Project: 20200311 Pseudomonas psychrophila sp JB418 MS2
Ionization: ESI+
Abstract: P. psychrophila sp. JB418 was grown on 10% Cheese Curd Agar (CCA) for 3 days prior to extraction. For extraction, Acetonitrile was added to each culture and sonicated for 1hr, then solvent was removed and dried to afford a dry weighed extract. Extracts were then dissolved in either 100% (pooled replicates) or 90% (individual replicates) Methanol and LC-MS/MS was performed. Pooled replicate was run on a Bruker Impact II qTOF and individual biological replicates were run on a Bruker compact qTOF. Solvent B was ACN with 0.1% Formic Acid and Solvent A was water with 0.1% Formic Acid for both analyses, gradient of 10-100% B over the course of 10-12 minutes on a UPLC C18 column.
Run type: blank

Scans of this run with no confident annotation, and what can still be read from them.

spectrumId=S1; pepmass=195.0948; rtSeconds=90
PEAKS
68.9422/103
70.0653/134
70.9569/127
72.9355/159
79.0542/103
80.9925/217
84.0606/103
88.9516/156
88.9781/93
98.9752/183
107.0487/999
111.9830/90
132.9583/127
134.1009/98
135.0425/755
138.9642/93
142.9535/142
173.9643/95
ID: No annotation.

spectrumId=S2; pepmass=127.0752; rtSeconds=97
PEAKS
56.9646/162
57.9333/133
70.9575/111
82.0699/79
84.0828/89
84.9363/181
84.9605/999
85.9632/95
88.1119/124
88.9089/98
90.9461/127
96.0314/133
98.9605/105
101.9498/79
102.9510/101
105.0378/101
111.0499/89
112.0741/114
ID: Best ion formula, uncertain: C7H11O2+. Some main peaks are unassigned, so the spectrum may be mixed.

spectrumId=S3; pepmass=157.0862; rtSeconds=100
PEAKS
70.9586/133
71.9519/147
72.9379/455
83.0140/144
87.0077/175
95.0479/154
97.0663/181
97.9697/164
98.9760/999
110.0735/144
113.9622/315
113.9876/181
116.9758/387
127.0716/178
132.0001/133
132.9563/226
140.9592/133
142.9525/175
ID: Best ion formula, uncertain: C8H13O3+. Some main peaks are unassigned, so the spectrum may be mixed.

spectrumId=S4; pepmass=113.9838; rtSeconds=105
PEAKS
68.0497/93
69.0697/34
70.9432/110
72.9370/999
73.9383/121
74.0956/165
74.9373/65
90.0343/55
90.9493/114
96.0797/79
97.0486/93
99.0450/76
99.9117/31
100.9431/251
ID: Unknown.

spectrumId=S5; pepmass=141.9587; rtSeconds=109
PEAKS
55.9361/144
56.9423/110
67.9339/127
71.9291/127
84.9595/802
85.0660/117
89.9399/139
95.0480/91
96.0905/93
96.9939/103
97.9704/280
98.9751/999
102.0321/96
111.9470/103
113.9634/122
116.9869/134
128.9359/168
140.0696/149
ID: Losses from the precursor: CO to 113.9634, CH2O to 111.9470.

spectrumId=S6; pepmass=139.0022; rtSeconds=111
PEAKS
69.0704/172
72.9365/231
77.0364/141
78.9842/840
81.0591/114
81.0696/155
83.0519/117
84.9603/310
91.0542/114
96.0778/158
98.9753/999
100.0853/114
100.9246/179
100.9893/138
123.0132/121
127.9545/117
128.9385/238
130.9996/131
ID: Not annotated.

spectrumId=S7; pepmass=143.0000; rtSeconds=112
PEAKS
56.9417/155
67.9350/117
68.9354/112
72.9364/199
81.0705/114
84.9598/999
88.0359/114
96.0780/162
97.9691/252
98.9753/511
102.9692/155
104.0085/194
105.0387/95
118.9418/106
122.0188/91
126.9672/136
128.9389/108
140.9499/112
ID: Unknown.

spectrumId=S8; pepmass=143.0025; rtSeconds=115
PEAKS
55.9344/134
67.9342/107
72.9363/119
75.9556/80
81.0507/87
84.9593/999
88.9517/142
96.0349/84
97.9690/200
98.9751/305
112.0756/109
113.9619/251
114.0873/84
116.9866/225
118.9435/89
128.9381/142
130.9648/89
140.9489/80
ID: Not annotated.

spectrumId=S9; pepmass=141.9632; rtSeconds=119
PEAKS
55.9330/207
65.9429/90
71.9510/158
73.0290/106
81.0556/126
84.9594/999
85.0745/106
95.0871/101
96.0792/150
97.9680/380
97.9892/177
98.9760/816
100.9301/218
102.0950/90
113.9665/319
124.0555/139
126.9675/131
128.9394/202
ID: Unknown.

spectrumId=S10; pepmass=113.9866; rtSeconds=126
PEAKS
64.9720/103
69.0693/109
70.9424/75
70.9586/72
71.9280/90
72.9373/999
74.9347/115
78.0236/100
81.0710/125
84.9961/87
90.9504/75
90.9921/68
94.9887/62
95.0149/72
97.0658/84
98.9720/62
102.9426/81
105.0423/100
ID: No confident match or formula.

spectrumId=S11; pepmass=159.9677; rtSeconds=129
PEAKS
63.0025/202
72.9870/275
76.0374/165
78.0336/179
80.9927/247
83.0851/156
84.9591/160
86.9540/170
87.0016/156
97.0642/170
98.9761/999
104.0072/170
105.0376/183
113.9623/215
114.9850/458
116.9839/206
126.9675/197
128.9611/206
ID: Losses from the precursor: CH2O2 to 113.9623.

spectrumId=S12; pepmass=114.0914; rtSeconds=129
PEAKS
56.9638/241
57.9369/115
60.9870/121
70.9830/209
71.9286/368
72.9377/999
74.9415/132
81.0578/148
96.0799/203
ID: C6H12NO+; most likely C6H11NO as [M+H]+. No structure assigned. Some main peaks are unassigned, so the spectrum may be mixed.

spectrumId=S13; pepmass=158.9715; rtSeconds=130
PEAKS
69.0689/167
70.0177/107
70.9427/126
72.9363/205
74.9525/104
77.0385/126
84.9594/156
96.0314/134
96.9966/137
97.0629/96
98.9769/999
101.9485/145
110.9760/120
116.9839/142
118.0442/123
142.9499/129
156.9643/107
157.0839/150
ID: Not annotated.

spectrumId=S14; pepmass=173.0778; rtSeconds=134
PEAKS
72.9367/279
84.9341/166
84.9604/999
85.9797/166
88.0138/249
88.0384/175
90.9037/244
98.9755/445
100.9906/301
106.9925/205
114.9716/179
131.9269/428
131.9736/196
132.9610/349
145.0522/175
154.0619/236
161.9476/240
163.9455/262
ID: Unknown.

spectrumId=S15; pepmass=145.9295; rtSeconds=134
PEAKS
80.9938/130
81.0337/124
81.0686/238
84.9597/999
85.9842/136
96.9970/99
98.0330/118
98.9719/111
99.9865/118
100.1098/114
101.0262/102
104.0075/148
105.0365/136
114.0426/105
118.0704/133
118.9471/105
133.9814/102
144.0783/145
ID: Unassigned.

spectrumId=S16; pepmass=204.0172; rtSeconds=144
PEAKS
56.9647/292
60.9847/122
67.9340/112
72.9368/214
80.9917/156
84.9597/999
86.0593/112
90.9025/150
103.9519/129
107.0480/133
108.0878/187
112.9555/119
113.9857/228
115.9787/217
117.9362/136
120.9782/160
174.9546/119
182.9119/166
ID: No confident match or formula.

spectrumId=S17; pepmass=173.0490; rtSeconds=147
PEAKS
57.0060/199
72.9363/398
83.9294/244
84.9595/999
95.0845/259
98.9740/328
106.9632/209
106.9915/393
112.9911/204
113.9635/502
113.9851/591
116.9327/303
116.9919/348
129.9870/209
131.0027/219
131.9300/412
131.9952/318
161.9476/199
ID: Losses from the precursor: C3H6 to 131.0027.

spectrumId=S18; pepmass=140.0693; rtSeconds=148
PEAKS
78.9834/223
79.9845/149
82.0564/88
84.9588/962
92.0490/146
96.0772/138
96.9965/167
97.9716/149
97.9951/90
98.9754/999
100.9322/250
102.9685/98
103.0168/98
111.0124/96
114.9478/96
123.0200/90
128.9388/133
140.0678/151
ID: Unassigned.

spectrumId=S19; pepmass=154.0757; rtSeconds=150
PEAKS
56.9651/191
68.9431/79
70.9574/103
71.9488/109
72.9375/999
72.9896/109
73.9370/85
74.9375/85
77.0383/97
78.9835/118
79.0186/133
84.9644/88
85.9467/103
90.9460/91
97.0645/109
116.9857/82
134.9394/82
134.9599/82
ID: Unassigned.

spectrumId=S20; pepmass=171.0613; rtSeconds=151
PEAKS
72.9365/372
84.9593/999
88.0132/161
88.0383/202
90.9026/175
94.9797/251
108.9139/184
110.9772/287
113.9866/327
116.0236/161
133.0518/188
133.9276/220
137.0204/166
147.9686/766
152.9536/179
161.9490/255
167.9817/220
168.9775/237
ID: No annotation.

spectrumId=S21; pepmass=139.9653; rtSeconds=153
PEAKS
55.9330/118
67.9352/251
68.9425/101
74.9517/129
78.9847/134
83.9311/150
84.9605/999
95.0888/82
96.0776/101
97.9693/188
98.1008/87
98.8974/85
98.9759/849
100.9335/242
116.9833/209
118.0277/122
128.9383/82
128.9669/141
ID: Unassigned.

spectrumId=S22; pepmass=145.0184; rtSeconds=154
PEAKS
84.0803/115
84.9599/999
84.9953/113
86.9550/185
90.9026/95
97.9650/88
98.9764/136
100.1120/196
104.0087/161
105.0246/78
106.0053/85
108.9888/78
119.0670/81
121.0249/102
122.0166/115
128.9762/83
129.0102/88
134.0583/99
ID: Losses from the precursor: C2H6O to 98.9764.

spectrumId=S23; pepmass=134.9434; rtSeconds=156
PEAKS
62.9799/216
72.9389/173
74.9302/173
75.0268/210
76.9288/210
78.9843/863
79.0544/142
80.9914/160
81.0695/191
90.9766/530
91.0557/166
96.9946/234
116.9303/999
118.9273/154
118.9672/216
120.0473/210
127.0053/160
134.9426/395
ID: No confident match or formula.

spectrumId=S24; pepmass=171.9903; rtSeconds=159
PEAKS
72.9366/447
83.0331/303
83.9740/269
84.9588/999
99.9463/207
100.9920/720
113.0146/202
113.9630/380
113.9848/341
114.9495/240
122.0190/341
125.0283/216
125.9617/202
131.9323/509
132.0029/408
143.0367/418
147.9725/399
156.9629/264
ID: No confident match or formula.

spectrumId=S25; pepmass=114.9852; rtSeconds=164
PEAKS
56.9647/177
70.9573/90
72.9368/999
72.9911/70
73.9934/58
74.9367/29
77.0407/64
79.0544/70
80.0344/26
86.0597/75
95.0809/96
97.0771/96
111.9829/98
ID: Unknown.
